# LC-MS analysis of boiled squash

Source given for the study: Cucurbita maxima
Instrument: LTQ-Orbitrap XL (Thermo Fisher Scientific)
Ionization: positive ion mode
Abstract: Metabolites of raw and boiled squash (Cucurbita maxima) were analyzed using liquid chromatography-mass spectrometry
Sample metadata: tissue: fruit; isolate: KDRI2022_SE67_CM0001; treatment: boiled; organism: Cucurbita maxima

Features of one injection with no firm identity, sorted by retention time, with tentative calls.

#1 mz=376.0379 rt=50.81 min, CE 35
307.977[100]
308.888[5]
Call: Tentatively Prochloraz, CCCN(CCOc1c(Cl)cc(Cl)cc1Cl)C(=O)n1ccnc1 (C15H16Cl3N3O2, [M+H]+). A better scan would help confirm this. (p = 0.69).
Fragment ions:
  307.977: C10H9Cl3N3O2+ (loss of C5H8)
Ranked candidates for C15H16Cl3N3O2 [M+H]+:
  Prochloraz, CCCN(CCOc1c(Cl)cc(Cl)cc1Cl)C(=O)n1ccnc1, p=0.69
  other, p=0.31

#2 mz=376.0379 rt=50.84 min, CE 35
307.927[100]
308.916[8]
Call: Ion formula C15H17Cl3N3O2+; adduct and structure open. A better scan would help confirm this. Much of the strong signal is not assigned to this ion.

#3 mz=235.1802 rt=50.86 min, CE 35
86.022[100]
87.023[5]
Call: Tentative composition C14H23N2O+. Much of the strong signal is not assigned to this ion.

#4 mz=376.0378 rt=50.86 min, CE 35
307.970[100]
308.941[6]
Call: Ion formula C15H17Cl3N3O2+; adduct and structure open. A better scan would help confirm this. Much of the strong signal is not assigned to this ion.

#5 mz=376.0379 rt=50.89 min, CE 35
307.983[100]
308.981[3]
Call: Ion formula C15H17Cl3N3O2+; adduct and structure open. A better scan would help confirm this. Much of the strong signal is not assigned to this ion.

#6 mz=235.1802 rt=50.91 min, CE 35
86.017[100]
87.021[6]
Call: Tentative composition C14H23N2O+. Much of the strong signal is not assigned to this ion.

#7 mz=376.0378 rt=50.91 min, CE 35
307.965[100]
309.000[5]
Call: Tentatively Prochloraz, CCCN(CCOc1c(Cl)cc(Cl)cc1Cl)C(=O)n1ccnc1 (C15H16Cl3N3O2, [M+H]+). Likely class: Phenol ethers. A better scan would help confirm this. (p = 0.69).
Ranked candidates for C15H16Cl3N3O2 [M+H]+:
  Prochloraz, CCCN(CCOc1c(Cl)cc(Cl)cc1Cl)C(=O)n1ccnc1, p=0.69
  other, p=0.31

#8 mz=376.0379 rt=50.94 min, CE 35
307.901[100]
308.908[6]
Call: Ion formula C15H17Cl3N3O2+; adduct and structure open. A better scan would help confirm this. Much of the strong signal is not assigned to this ion.
